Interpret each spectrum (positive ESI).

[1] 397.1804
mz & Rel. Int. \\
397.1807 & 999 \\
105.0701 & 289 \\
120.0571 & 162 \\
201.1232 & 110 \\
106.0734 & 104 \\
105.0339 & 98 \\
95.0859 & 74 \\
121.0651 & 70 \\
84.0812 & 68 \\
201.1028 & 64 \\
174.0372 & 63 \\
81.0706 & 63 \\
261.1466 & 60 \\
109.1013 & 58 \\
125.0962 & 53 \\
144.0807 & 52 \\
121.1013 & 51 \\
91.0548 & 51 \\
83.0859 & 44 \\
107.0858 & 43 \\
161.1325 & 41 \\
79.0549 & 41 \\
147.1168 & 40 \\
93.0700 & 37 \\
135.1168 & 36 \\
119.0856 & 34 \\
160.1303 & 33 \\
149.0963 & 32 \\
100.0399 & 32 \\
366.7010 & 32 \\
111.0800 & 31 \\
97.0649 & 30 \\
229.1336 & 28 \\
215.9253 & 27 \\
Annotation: Small ions: 161.1325 C12H17+, 149.0963 C10H13O+, 147.1168 C11H15+, 144.0807 C10H10N+, 135.1168 C10H15+, 125.0962 C8H13O+, 121.1013 C9H13+, 121.0651 C8H9O+, 119.0856 C9H11+, 109.1013 C8H13+, 107.0858 C8H11+, 105.0701 C8H9+, 100.0399 C4H6NO2+, 97.0649 C6H9O+, 95.0859 C7H11+, 93.0700 C7H9+, 91.0548 C7H7+, 84.0812 C5H10N+, 83.0859 C6H11+, 81.0706 C6H9+, 79.0549 C6H7+. Often a marker: 91.0548 (benzyl or tropylium), 84.0812 (lysine or pipecolate immonium); isomers are possible. Formula candidates: C15H29N2O10+ (91% of fragment height). RT 385 s.

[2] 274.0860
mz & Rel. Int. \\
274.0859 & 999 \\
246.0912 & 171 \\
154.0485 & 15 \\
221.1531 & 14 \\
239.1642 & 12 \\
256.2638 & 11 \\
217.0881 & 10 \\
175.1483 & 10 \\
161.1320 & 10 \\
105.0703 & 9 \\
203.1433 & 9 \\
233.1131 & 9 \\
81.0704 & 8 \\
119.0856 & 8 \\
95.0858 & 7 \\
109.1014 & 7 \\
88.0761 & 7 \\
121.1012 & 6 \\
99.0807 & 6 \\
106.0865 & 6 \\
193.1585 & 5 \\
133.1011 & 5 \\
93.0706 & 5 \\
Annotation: Best ion formula, uncertain: C18H12NO2+. RT 319 s.
Peak assignments: m/z 246.0912 C17H12NO+ (loss of CO); m/z 274.0859 C18H12NO2+ (precursor)

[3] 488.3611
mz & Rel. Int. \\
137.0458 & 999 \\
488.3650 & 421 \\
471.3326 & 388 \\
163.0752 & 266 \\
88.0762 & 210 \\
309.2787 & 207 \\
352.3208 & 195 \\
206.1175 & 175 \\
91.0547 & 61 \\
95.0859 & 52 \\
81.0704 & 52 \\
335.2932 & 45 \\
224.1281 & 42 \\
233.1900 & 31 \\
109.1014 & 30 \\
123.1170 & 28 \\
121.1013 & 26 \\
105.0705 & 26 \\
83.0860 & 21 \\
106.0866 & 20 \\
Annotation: Small ions: 137.0458 C5H5N4O+, 95.0859 C7H11+, 91.0547 C7H7+, 88.0762 C4H10NO+, 81.0704 C6H9+. RT 386 s.

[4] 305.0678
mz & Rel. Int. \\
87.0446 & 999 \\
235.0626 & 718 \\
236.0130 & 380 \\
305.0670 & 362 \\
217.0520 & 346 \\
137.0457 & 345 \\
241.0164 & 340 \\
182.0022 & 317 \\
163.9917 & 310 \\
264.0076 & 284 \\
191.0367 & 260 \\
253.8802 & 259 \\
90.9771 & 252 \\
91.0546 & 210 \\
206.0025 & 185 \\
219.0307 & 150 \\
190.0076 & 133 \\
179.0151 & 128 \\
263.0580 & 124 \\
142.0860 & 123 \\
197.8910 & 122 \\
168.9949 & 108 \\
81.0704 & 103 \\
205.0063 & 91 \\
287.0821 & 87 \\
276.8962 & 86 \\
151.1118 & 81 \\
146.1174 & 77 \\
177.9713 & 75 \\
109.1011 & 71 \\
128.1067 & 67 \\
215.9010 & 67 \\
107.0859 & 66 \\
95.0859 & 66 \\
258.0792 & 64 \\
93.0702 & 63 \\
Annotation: Precursor loses C2H2O to 263.0580. Small ions: 151.1118 C10H15O+, 109.1011 C8H13+, 107.0859 C8H11+, 95.0859 C7H11+, 93.0702 C7H9+, 91.0546 C7H7+, 87.0446 C4H7O2+, 81.0704 C6H9+. Often a marker: 91.0546 (benzyl or tropylium); isomers are possible. RT 319 s.

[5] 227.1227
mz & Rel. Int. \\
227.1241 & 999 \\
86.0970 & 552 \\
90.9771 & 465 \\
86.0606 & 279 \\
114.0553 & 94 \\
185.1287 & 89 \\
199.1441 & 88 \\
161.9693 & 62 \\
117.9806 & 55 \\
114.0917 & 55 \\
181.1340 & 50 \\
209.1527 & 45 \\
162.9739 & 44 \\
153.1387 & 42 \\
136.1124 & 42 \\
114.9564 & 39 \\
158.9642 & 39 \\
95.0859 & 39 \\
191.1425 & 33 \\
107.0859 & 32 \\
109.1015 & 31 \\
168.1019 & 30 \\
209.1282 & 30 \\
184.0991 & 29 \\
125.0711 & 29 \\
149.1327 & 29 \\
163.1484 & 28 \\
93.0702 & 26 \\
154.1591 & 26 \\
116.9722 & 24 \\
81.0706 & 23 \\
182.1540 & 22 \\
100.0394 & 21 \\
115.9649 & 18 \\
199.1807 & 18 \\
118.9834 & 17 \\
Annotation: Small ions: 153.1387 C9H17N2+, 149.1327 C11H17+, 136.1124 C9H14N+, 125.0711 C6H9N2O+, 114.0917 C6H12NO+, 109.1015 C8H13+, 107.0859 C8H11+, 95.0859 C7H11+, 86.0970 C5H12N+, 86.0606 C4H8NO+. Often a marker: 86.0970 (leucine or isoleucine immonium); isomers are possible. RT 324 s.

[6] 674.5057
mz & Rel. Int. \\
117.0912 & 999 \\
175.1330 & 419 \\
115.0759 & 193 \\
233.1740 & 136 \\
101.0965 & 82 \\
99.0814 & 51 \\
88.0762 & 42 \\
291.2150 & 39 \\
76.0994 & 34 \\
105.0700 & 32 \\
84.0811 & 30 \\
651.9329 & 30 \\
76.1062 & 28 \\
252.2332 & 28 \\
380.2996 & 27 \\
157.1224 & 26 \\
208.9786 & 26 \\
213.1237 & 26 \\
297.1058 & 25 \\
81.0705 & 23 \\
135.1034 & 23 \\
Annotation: Likely PPG (11), CC(O)COC(C)COC(C)COC(C)COC(C)COC(C)COC(C)COC(C)COC(C)COC(C)COC(C)CO (C33H68O12, [M+NH4]+). Class: Organooxygen compounds. RT 379 s.
Peak assignments: m/z 99.0814 C6H11O+; m/z 101.0965 C6H13O+; m/z 115.0759 C6H11O2+; m/z 117.0912 C6H13O2+; m/z 175.1330 C9H19O3+; m/z 233.1740 C12H25O4+
Structure candidates for C33H68O12 [M+NH4]+, most likely first: PPG (11), CC(O)COC(C)COC(C)COC(C)COC(C)COC(C)COC(C)COC(C)COC(C)COC(C)COC(C)CO (70%); none of these (30%)

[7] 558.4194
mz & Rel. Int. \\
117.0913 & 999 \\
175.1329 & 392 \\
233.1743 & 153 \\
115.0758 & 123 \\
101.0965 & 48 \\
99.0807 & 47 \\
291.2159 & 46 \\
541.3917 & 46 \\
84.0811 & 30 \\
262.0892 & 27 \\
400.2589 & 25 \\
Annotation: [M+NH4]+ of C27H56O10; best candidate, uncertain: PPG (9), CC(O)COC(C)COC(C)COC(C)COC(C)COC(C)COC(C)COC(C)COC(C)CO. Class: Organooxygen compounds. RT 347 s.
Peak assignments: m/z 99.0807 C6H11O+; m/z 101.0965 C6H13O+; m/z 115.0758 C6H11O2+; m/z 117.0913 C6H13O2+; m/z 175.1329 C9H19O3+; m/z 233.1743 C12H25O4+; m/z 291.2159 C15H31O5+; m/z 541.3917 C27H57O10+ (loss of NH3)
Structure candidates for C27H56O10 [M+NH4]+, most likely first: PPG (9), CC(O)COC(C)COC(C)COC(C)COC(C)COC(C)COC(C)COC(C)COC(C)CO (67%); none of these (33%)

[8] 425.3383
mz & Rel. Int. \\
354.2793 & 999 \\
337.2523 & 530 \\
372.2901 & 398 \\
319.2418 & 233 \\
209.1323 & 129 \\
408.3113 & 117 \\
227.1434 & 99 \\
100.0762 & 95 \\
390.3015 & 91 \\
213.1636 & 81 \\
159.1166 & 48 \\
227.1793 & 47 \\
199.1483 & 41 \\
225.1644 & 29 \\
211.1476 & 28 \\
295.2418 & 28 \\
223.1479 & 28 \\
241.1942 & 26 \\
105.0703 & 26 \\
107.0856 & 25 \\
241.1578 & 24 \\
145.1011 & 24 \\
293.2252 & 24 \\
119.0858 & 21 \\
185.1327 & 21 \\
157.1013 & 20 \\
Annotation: [M+NH4]+ of C24H41NO4; best candidate, uncertain: CC(CCC(N)=O)C1CCC2C3C(O)CC4CC(O)CCC4(C)C3CC(O)C12C. RT 329 s.
Peak assignments: m/z 100.0762 C5H10NO+; m/z 159.1166 C12H15+; m/z 199.1483 C15H19+; m/z 209.1323 C16H17+; m/z 213.1636 C16H21+; m/z 227.1434 C16H19O+ (loss of C8H26N2O3); m/z 227.1793 C17H23+ (loss of C7H22N2O4); m/z 354.2793 C24H36NO+ (loss of H9NO3); m/z 372.2901 C24H38NO2+ (loss of 2 H2O + NH3); m/z 390.3015 C24H40NO3+ (loss of H2O + NH3); m/z 408.3113 C24H42NO4+ (loss of NH3)
Structure candidates for C24H41NO4 [M+NH4]+, most likely first: CC(CCC(N)=O)C1CCC2C3C(O)CC4CC(O)CCC4(C)C3CC(O)C12C (57%); none of these (43%)

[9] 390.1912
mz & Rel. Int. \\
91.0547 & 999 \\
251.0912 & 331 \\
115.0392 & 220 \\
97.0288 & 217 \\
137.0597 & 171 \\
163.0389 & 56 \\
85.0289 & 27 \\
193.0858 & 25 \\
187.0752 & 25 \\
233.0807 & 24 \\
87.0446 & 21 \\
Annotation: Best ion formula, uncertain: C21H28NO6+. RT 368 s.
Peak assignments: m/z 91.0547 C7H7+; m/z 97.0288 C5H5O2+; m/z 115.0392 C5H7O3+; m/z 137.0597 C8H9O2+; m/z 163.0389 C9H7O3+; m/z 251.0912 C13H15O5+ (loss of C8H13NO)

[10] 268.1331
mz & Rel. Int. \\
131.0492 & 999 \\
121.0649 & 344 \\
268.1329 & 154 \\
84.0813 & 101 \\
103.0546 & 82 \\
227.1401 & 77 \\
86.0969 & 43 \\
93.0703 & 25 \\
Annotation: Likely N-trans-cinnamoyltyramine, O=C(C=Cc1ccccc1)NCCc1ccc(O)cc1 (C17H17NO2, [M+H]+). Class: Cinnamic acids and derivatives. RT 327 s.
Peak assignments: m/z 84.0813 C5H10N+ (loss of C12H8O2); m/z 86.0969 C5H12N+ (loss of C12H6O2); m/z 103.0546 C8H7+ (*C=Cc1ccccc1); m/z 121.0649 C8H9O+ (*CCc1ccc(O)cc1); m/z 131.0492 C9H7O+ (*C(=O)C=Cc1ccccc1); m/z 268.1329 C17H18NO2+ (precursor)
Structure candidates for C17H17NO2 [M+H]+, most likely first: N-trans-cinnamoyltyramine, O=C(C=Cc1ccccc1)NCCc1ccc(O)cc1 (72%); none of these (28%)

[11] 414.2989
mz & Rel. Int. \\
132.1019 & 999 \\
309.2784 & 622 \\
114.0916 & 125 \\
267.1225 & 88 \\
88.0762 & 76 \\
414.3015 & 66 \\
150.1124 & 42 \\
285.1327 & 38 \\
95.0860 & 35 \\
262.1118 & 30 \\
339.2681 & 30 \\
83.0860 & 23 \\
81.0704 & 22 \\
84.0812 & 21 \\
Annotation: Best ion formula, uncertain: C26H40NO3+. RT 375 s.
Peak assignments: m/z 88.0762 C4H10NO+; m/z 114.0916 C6H12NO+; m/z 132.1019 C6H14NO2+; m/z 150.1124 C6H16NO3+; m/z 309.2784 C20H37O2+ (loss of C6H3NO); m/z 414.3015 C26H40NO3+ (precursor)

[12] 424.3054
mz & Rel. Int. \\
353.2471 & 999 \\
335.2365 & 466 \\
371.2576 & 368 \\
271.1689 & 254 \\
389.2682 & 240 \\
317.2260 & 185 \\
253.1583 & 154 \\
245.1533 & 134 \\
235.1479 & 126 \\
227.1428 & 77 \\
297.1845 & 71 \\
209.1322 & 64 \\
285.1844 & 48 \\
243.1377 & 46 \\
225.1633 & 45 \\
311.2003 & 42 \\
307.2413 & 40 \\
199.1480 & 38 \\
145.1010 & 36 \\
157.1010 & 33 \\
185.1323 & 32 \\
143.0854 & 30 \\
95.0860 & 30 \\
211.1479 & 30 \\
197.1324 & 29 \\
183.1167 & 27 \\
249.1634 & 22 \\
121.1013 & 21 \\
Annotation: [M+NH4]+ of C24H38O5; best candidate, uncertain: 7-Ketodeoxycholic acid, CC(CCC(=O)O)C1CCC2C3C(=O)CC4CC(O)CCC4(C)C3CC(O)C12C. Class: Steroids and steroid derivatives. RT 340 s.
Peak assignments: m/z 209.1322 C16H17+; m/z 225.1633 C17H21+ (loss of C7H21NO5); m/z 227.1428 C16H19O+ (loss of C8H23NO4); m/z 307.2413 C23H31+ (loss of CH11NO5); m/z 311.2003 C21H27O2+ (loss of C3H15NO3); m/z 335.2365 C24H31O+ (loss of H11NO4); m/z 353.2471 C24H33O2+ (loss of H9NO3); m/z 371.2576 C24H35O3+ (loss of 2 H2O + NH3); m/z 389.2682 C24H37O4+ (loss of H2O + NH3)
Structure candidates for C24H38O5 [M+NH4]+, most likely first: 7-Ketodeoxycholic acid, CC(CCC(=O)O)C1CCC2C3C(=O)CC4CC(O)CCC4(C)C3CC(O)C12C (66%); none of these (34%)

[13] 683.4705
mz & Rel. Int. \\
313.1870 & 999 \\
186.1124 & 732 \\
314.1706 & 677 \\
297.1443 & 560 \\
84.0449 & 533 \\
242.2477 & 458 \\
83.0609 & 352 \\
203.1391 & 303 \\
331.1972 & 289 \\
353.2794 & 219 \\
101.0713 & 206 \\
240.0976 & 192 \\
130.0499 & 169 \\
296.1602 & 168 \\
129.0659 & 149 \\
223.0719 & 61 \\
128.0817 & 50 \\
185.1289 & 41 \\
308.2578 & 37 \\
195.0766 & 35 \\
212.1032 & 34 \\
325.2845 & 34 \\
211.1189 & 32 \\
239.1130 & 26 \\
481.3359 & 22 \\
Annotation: Best ion formula, uncertain: C34H63N6O8+. RT 389 s.
Peak assignments: m/z 83.0609 C4H7N2+; m/z 84.0449 C4H6NO+; m/z 101.0713 C4H9N2O+; m/z 128.0817 C5H10N3O+; m/z 129.0659 C5H9N2O2+; m/z 130.0499 C5H8NO3+; m/z 185.1289 C9H17N2O2+; m/z 186.1124 C9H16NO3+; m/z 203.1391 C9H19N2O3+; m/z 240.0976 C10H14N3O4+; m/z 242.2477 C15H32NO+; m/z 296.1602 C14H22N3O4+; m/z 314.1706 C14H24N3O5+; m/z 331.1972 C14H27N4O5+; m/z 353.2794 C20H37N2O3+

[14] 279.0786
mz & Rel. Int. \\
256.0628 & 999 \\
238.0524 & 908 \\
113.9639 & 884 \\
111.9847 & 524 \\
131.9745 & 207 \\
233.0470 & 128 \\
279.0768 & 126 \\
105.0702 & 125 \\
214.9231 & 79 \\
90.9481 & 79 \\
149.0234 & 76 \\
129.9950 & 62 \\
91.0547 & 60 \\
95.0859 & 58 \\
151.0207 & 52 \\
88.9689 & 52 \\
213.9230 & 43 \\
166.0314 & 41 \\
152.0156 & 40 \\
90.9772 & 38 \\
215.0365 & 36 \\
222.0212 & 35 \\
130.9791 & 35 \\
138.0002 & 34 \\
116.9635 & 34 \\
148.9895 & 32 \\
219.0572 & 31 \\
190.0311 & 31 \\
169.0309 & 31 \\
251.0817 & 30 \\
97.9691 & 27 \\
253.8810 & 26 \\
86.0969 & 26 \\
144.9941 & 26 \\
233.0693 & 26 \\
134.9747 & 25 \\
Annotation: Probably not a sample metabolite as such: iron adduct ion, FeC12H19N2O2+. RT 348 s.

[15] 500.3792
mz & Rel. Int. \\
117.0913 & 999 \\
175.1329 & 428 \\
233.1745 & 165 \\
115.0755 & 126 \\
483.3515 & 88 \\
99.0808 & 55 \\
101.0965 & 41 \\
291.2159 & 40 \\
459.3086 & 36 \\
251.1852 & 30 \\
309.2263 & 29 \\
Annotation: Likely PPG (8), CC(O)COC(C)COC(C)COC(C)COC(C)COC(C)COC(C)COC(C)CO (C24H50O9, [M+NH4]+). Class: Organooxygen compounds. RT 325 s.
Peak assignments: m/z 99.0808 C6H11O+; m/z 101.0965 C6H13O+; m/z 115.0755 C6H11O2+; m/z 117.0913 C6H13O2+; m/z 175.1329 C9H19O3+; m/z 233.1745 C12H25O4+; m/z 483.3515 C24H51O9+ (loss of NH3)
Structure candidates for C24H50O9 [M+NH4]+, most likely first: PPG (8), CC(O)COC(C)COC(C)COC(C)COC(C)COC(C)COC(C)COC(C)CO (77%); OCCCOCCCOCCCOCCCOCCCOCCCOCCCOCCCO (5%); CC(O)COC(C)COC(C)COC(C)COCC(C)OCC(C)OCC(C)OCC(C)O (4%); none of these (14%)

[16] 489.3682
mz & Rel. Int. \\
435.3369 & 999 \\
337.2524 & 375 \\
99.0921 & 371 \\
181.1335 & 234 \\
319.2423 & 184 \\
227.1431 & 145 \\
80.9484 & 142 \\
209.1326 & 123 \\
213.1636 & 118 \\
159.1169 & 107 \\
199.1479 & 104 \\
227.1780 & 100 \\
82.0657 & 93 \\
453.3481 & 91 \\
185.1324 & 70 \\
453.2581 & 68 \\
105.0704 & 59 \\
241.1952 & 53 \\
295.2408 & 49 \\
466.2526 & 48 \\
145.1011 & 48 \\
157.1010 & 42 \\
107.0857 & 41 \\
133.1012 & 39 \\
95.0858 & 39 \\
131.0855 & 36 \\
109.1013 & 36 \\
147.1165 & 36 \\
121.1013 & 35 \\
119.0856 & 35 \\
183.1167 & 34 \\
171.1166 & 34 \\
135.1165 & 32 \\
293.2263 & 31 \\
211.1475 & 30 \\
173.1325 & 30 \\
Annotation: Precursor loses 3 H2O to 435.3369. Small ions: 159.1169 C12H15+, 105.0704 C8H9+, 99.0921 C5H11N2+, 82.0657 C5H8N+. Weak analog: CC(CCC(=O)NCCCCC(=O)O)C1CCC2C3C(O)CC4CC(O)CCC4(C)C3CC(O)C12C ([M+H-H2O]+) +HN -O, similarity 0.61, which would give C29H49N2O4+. RT 358 s.

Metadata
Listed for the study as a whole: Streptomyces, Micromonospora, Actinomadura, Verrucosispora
Instrument: Q Exactive
Study design: Marine actinomycete strains isolated from sediments were cultured under identical conditions and their ethyl acetate crude extracts profiled by untargeted LC-MS/MS. The study compares metabolite profiles across strains and genera to assess the influence of taxonomy.
Sample metadata: medium: medium A1; method: Q Exactive, C18, positive mode; extract: ethyl acetate; material: bacterial culture crude extract; time: 7 days; strain: PTE-030
Project: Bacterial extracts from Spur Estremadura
